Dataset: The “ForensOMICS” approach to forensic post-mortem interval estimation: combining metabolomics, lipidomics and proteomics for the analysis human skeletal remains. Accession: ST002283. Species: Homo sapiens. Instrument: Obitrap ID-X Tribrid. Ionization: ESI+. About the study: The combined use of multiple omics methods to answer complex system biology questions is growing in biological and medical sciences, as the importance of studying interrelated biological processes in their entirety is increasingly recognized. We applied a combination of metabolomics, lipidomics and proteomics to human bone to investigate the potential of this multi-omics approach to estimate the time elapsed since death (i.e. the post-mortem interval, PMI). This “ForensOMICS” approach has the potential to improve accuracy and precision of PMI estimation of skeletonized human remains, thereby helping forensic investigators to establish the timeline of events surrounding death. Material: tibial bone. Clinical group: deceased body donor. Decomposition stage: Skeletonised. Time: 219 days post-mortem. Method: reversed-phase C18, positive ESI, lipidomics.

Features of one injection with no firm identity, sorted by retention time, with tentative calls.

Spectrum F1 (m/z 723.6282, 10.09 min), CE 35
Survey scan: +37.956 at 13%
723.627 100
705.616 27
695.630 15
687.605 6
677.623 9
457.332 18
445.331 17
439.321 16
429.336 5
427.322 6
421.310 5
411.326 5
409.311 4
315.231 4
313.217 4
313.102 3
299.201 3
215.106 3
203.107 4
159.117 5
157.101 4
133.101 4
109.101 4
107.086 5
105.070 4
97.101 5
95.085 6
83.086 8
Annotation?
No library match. No formula scored well. Neutral losses: H2O to 705.616, 2 H2O to 687.605, CH2O2 to 677.623. Low-mass fragments fit 159.117 C12H15+, 109.101 C8H13+, 107.086 C8H11+, 105.070 C8H9+, 97.101 C7H13+, 95.085 C7H11+, 83.086 C6H11+.

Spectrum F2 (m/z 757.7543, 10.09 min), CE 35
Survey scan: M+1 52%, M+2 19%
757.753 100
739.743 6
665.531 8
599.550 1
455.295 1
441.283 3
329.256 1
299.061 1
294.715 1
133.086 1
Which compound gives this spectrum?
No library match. No formula scored well. Neutral losses: H2O to 739.743.

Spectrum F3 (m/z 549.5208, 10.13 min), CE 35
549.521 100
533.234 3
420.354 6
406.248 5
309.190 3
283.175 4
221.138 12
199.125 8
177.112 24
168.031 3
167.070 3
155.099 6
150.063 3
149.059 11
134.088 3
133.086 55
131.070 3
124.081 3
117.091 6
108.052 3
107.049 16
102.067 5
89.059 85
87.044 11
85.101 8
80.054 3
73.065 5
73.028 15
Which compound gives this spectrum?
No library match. No formula scored well. Low-mass fragments fit 117.091 C6H13O2+, 107.049 C7H7O+, 89.059 C4H9O2+, 87.044 C4H7O2+, 85.101 C6H13+, 73.065 C4H9O+, 73.028 C3H5O2+. Possible markers: 89.059 (polyethylene glycol unit). The spectrum may be mixed.

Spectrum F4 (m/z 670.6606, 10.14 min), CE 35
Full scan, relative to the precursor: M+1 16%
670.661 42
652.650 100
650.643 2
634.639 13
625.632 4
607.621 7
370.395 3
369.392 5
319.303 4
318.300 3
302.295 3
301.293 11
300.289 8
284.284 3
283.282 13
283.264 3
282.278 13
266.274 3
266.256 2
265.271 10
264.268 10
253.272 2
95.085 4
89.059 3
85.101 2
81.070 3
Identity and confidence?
Best ion formula, uncertain: C42H86NO4+. The selected precursor is its M+2 isotope peak.

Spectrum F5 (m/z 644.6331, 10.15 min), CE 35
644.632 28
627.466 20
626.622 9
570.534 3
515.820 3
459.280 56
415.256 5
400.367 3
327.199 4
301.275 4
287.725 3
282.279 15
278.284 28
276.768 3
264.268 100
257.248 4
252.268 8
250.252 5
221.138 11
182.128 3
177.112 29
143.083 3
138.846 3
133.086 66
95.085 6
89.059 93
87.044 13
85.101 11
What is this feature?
Likely formula C43H83NO3 ([M+H-H2O]+, ion C43H82NO2+). The call may need more than this one scan. The spectrum may be mixed.
Annotated peaks: 85.101 = C6H13+ | 87.044 = C4H7O2+ | 95.085 = C7H11+ | 250.252 = C17H32N+ | 252.268 = C17H34N+ | 264.268 = C18H34N+ | 278.284 = C19H36N+ | 282.279 = C18H36NO+ | 626.622 = C43H80NO+ (H2O lost) | 644.632 = precursor

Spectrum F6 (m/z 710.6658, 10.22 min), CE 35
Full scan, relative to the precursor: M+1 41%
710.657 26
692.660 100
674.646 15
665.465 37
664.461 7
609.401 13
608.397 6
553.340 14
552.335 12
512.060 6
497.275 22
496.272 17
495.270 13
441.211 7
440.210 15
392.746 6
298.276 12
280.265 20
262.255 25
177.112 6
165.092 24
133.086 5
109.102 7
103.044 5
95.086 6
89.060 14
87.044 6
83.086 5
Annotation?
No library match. No formula scored well. Low-mass fragments fit 95.086 C7H11+, 87.044 C4H7O2+, 83.086 C6H11+.

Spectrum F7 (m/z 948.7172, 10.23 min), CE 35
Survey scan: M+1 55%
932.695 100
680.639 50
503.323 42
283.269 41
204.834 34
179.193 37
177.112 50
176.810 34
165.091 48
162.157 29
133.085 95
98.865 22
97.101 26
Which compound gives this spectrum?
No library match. No formula scored well. Low-mass fragments fit 165.091 C10H13O2+, 97.101 C7H13+.

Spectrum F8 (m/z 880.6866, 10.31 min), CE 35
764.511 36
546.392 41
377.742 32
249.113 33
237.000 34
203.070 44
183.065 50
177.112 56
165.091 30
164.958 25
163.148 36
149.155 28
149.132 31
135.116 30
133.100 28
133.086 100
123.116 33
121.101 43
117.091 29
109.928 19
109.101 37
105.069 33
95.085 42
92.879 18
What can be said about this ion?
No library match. No formula scored well. Low-mass fragments fit 165.091 C10H13O2+, 163.148 C12H19+, 149.132 C11H17+, 135.116 C10H15+, 123.116 C9H15+, 121.101 C9H13+, 117.091 C6H13O2+, 109.101 C8H13+, 105.069 C8H9+, 95.085 C7H11+. The spectrum may be mixed.

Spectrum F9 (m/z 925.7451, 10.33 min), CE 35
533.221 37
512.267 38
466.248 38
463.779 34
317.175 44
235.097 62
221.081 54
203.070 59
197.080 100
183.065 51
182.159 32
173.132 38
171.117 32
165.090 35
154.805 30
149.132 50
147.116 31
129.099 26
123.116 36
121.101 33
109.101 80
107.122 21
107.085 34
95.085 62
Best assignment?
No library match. No formula scored well. Low-mass fragments fit 173.132 C13H17+, 171.117 C13H15+, 149.132 C11H17+, 147.116 C11H15+, 123.116 C9H15+, 121.101 C9H13+, 109.101 C8H13+, 107.085 C8H11+, 95.085 C7H11+.

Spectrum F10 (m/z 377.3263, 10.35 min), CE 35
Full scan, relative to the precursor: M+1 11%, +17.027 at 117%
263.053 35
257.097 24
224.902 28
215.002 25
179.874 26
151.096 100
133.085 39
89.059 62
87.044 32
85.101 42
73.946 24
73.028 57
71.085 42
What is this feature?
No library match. Formula candidates: C21H45O5+ 0.30. Low-mass fragments fit 151.096 C6H15O4+, 89.059 C4H9O2+, 87.044 C4H7O2+, 85.101 C6H13+, 73.028 C3H5O2+, 71.085 C5H11+. Possible markers: 89.059 (polyethylene glycol unit).

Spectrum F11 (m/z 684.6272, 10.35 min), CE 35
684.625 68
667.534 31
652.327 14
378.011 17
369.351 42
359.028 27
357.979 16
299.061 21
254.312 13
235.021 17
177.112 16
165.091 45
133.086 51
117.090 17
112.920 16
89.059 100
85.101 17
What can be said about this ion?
A weak lead: Cer 43:2;O2, C43H83NO3, [M+Na]+. Another ion of the same compound would help confirm this. The spectrum may be mixed.
Annotated peaks: 85.101 = C6H13+ | 117.090 = C6H13O2+ | 165.091 = C10H13O2+ | 369.351 = C27H45+ | 684.625 = precursor

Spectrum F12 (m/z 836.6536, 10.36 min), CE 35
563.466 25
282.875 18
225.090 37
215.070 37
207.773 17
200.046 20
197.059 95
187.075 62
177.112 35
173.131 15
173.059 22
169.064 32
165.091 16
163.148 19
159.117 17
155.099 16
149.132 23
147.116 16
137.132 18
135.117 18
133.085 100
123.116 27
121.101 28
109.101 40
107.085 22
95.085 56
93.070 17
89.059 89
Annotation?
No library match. No formula scored well. Low-mass fragments fit 173.131 C13H17+, 163.148 C12H19+, 159.117 C12H15+, 149.132 C11H17+, 147.116 C11H15+, 137.132 C10H17+, 135.117 C10H15+, 123.116 C9H15+, 121.101 C9H13+, 109.101 C8H13+, 107.085 C8H11+, 95.085 C7H11+, 93.070 C7H9+, 89.059 C4H9O2+. Possible markers: 89.059 (polyethylene glycol unit). The spectrum may be mixed.

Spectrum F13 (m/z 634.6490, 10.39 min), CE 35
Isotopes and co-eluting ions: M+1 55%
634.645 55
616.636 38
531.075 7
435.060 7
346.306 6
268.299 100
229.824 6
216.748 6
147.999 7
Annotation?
Best ion formula, uncertain: C42H84NO2+.
Candidates for C42H83NO2 [M+H]+, with the chance of each: 12% N-[(2S,3R)-3-hydroxyoctadecan-2-yl]tetracos-15-enamide, CCCCCCCCC=CCCCCCCCCCCCCCC(=O)NC(C)C(O)CCCCCCCCCCCCCCC | 88% other
Annotated peaks: 268.299 = C18H38N+ | 616.636 = C42H82NO+ (H2O lost) | 634.645 = precursor

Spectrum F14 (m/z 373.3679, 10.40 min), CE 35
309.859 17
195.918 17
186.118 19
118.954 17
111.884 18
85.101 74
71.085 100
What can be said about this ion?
Likely formula C23H48O3 ([M+H]+, ion C23H49O3+). A better scan would help confirm this.
Annotated peaks: 71.085 = C5H11+ | 85.101 = C6H13+

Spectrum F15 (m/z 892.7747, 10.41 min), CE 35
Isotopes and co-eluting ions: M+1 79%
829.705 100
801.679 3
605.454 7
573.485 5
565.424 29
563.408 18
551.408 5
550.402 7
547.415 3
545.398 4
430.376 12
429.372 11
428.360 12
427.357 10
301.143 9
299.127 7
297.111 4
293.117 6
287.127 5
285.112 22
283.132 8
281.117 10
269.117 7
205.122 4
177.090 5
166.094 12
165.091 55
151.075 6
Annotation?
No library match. No formula scored well. Low-mass fragments fit 165.091 C10H13O2+, 151.075 C9H11O2+.
